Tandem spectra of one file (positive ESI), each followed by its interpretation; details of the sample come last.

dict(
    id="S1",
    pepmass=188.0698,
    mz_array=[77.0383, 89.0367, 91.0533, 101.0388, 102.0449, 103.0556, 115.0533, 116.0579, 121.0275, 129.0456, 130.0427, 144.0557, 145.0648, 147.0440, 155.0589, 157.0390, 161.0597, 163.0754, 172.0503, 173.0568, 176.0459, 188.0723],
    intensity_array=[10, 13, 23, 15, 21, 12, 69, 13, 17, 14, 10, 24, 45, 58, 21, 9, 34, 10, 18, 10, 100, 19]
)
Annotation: Composition C11H10NO2+; not identified further. Estimated probability 0.97. It comes off at 379 s.
Fragment ions: m/z 77.0383 C6H5+ (loss of C5H5NO2) | m/z 91.0533 C7H7+ (loss of C4H3NO2) | m/z 101.0388 C8H5+ (loss of C3H5NO2) | m/z 115.0533 C9H7+ (loss of C2H3NO2) | m/z 121.0275 C7H5O2+ (loss of C4H5N) | m/z 144.0557 C10H8O+• | m/z 145.0648 C10H9O+ (loss of HNCO) | m/z 147.0440 C9H7O2+ (loss of C2H3N) | m/z 161.0597 C10H9O2+ (loss of HCN)

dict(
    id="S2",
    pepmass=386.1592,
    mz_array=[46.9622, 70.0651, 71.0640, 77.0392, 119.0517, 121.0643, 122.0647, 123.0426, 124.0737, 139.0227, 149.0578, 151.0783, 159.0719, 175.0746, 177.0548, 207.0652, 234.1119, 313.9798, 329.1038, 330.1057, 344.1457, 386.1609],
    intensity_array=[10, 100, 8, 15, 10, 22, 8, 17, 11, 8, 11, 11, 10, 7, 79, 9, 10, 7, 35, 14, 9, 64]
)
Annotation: Ion C21H24NO6+, likely [M+H]+ of C21H23NO6; structure open. This scan alone may not settle the call. Estimated probability 0.80. It comes off at 303 s.
Fragment ions: m/z 70.0651 C4H8N+ | m/z 77.0392 C6H5+ | m/z 121.0643 C8H9O+ | m/z 123.0426 C7H7O2+ | m/z 139.0227 C3H7O6+ | m/z 175.0746 C11H11O2+ | m/z 177.0548 C10H9O3+ | m/z 207.0652 C11H11O4+ (loss of C10H13NO2) | m/z 234.1119 C13H16NO3+ (loss of C8H8O3) | m/z 386.1609 precursor

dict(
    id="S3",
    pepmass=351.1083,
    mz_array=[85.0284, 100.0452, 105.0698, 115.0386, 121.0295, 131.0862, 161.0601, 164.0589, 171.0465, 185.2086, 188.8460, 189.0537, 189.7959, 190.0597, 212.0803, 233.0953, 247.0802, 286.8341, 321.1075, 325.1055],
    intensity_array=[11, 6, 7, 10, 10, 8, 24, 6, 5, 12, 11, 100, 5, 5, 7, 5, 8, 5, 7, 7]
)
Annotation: Ion C17H19O8+, likely [M+H]+ of C17H18O8; structure open. This scan alone may not settle the call. Estimated probability 0.71. It comes off at 454 s.
Fragment ions: m/z 85.0284 C4H5O2+ | m/z 105.0698 C8H9+ | m/z 115.0386 C5H7O3+ | m/z 161.0601 C10H9O2+ (loss of C7H10O6) | m/z 189.0537 C11H9O3+ (loss of C6H10O5) | m/z 247.0802 C10H15O7+ (loss of C7H4O)

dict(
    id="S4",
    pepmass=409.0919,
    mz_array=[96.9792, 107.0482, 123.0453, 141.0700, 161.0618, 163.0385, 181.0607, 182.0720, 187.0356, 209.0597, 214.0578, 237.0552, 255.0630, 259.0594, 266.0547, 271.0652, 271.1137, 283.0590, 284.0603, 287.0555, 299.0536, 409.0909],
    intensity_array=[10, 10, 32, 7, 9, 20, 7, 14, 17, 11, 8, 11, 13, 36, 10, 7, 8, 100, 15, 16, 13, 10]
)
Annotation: Low-mass fragments fit 141.0700 C11H9+. It comes off at 309 s.

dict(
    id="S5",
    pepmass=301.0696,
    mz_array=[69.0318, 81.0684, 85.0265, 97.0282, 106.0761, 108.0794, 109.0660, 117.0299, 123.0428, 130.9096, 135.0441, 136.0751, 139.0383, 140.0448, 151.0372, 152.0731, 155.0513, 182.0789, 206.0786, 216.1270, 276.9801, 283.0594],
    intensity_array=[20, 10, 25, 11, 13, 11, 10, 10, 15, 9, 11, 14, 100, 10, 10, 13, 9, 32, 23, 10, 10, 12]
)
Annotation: Composition C16H13O6+; not identified further. Much of the strong signal is not assigned to this ion. It comes off at 312 s.

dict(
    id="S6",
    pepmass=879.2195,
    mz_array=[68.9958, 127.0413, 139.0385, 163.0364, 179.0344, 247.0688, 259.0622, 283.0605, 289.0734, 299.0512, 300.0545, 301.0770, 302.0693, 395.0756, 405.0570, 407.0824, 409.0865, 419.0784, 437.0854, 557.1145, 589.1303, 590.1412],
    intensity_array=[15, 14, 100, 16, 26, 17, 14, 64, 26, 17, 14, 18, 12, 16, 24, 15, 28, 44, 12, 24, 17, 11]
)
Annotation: Tentative composition C43H43O18S+. This scan alone may not settle the call. Estimated probability 0.74. It comes off at 258 s.
Fragment ions: m/z 139.0385 C7H7O3+ | m/z 259.0622 C11H15O5S+ | m/z 283.0605 C16H11O5+ | m/z 289.0734 C12H17O6S+ | m/z 299.0512 C20H11OS+ | m/z 301.0770 C9H17O11+ | m/z 395.0756 C21H15O8+ | m/z 437.0854 C23H17O9+

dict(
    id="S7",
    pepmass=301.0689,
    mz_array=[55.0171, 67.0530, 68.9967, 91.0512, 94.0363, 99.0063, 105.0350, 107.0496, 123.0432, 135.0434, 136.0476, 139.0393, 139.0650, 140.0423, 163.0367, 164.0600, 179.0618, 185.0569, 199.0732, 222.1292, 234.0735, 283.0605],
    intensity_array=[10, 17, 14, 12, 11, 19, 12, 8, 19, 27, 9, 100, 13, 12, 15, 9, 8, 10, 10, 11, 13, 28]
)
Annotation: Tentative composition C16H13O6+. Estimated probability 0.87. It comes off at 365 s.
Fragment ions: m/z 55.0171 C3H3O+ | m/z 67.0530 C5H7+ | m/z 68.9967 C3HO2+ | m/z 107.0496 C7H7O+ (loss of C9H6O5) | m/z 123.0432 C7H7O2+ (loss of C9H6O4) | m/z 135.0434 C8H7O2+ (loss of C8H6O4) | m/z 139.0393 C7H7O3+ (loss of C9H6O3) | m/z 283.0605 C16H11O5+ (loss of H2O)

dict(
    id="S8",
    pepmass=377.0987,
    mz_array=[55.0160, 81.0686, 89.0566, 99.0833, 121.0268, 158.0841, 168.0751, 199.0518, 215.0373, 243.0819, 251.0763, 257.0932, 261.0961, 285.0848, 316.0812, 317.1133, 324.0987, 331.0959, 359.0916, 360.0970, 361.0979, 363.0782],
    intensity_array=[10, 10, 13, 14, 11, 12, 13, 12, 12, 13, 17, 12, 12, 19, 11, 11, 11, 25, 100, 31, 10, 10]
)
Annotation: Tentative composition C20H18NaO6+. It comes off at 413 s.

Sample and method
Source: Nepenthes x ventrata
MS platform: Bruker Daltonics maXis series
Preparation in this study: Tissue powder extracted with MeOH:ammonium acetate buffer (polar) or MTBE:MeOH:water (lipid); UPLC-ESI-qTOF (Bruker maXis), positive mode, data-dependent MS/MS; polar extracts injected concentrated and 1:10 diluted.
Run details: extract: polar (methanol buffer); method: concentrated injection, positive mode; treatment: untreated (no prey); material: leaf blade; time: 72 h
Title: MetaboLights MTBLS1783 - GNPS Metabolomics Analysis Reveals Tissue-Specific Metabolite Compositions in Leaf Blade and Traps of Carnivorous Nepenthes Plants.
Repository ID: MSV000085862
